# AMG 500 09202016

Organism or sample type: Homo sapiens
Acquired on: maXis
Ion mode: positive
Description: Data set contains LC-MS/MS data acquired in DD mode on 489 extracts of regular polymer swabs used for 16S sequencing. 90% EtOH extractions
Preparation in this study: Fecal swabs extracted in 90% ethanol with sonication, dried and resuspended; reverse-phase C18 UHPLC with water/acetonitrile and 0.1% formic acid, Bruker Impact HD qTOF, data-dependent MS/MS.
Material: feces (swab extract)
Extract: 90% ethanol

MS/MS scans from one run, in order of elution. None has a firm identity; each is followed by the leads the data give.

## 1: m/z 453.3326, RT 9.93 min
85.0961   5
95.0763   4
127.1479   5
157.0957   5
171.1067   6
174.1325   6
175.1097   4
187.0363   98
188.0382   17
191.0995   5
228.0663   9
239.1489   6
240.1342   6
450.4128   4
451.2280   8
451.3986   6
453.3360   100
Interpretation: Formula candidates: C23H50O6P+, score 0.08. Low-mass fragments fit 127.1479 C9H19+.

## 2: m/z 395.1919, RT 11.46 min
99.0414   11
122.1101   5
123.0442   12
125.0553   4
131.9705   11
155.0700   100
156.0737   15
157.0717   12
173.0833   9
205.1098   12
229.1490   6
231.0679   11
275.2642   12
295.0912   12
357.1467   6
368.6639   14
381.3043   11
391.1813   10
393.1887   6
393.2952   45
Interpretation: Low-mass fragments fit 155.0700 C8H11O3+, 123.0442 C7H7O2+.

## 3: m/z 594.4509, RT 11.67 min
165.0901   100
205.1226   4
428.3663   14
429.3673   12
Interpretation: Tentative composition C38H60NO4+. (p = 0.68).
Annotated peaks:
  205.1226 C13H17O2+
  165.0901 C10H13O2+

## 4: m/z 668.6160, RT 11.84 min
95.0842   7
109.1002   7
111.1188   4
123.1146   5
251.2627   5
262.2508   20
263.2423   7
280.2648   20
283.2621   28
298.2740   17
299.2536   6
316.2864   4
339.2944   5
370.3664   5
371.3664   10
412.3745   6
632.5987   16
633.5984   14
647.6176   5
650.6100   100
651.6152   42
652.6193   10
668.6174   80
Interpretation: The ion is C41H82NO5+. This scan alone may not settle the call.

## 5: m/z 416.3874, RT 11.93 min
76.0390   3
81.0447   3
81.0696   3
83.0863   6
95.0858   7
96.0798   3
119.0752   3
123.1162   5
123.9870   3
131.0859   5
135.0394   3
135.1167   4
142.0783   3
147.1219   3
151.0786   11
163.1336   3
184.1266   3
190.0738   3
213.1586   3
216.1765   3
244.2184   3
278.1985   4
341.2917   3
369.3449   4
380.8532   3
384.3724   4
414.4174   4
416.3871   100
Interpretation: Low-mass fragments fit 135.1167 C10H15+, 131.0859 C10H11+, 123.1162 C9H15+, 95.0858 C7H11+, 81.0696 C6H9+, 81.0447 C4H5N2+, 76.0390 C2H6NO2+.
